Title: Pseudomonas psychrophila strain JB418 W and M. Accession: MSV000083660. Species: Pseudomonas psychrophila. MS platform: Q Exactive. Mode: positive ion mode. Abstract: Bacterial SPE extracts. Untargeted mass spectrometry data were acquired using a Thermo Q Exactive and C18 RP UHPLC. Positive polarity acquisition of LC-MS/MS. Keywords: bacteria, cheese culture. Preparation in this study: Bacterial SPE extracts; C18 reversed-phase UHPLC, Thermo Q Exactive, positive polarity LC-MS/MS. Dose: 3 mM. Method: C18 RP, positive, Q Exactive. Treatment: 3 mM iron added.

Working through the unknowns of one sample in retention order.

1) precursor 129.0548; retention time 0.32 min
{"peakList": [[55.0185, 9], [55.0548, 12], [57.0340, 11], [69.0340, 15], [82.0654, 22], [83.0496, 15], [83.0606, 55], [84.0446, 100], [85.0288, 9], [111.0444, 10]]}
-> Ion formula probably C6H9O3+. Some main peaks are unassigned, so the spectrum may be mixed.

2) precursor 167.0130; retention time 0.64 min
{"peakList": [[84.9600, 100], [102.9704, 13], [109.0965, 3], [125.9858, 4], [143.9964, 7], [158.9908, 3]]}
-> Reads as inorganic or metal-containing ion. (p = 0.80)

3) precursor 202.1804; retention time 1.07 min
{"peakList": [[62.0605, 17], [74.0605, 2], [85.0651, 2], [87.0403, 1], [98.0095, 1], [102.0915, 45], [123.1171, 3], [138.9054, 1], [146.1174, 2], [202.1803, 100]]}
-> Tentatively 4-Hydroxy-1-(2-hydroxyethyl)-2,2,6,6-tetramethylpiperidine, CC1(C)CC(O)CC(C)(C)N1CCO or a related isomer (C11H23NO2, [M+H]+). Class: Piperidines. (p = 0.53).
Annotated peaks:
m/z 202.1803 C11H24NO2+ (precursor)
m/z 146.1174 C7H16NO2+ (loss of C4H8)
m/z 123.1171 C9H15+ (loss of C2H9NO2)
m/z 102.0915 C5H12NO+
m/z 85.0651 C5H9O+
m/z 62.0605 C2H8NO+
Candidates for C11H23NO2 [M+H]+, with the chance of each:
39% 4-Hydroxy-1-(2-hydroxyethyl)-2,2,6,6-tetramethylpiperidine, CC1(C)CC(O)CC(C)(C)N1CCO
4% 1-(2-hydroxyethyl)-2,2,5,6-tetramethylpiperidin-4-ol, CC1C(O)CC(C)(C)N(CCO)C1C
4% 1-(2-hydroxyethyl)-2,2,5,5-tetramethylpiperidin-4-ol, CC1(C)CN(CCO)C(C)(C)CC1O
53% other
